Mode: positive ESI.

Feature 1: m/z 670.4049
+++ (above 50% of base peak): m/z 89.0598 [C4H9O2+] / 133.0859 / 177.1124 [C8H17O4+] / 667.9037 / 668.4047
++ (15-50%): m/z 155.0994 / 199.1255 / 221.1374 [C10H21O5+] / 265.1648 [C12H25O6+] / 668.8978
Annotation?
Ion formula probably C31H60NO14+. A better scan would help confirm this. Confidence 0.70. Elutes at 3.7 min.

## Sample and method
Source: Homo sapiens
MS platform: maXis impact HD
Study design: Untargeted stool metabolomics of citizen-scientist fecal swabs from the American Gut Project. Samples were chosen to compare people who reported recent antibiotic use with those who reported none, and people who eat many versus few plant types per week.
Material: stool (fecal swab)
Method: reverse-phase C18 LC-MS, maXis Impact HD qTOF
Extract: 90% ethanol-water
Title: American Gut Phase 1 - Metabolomics
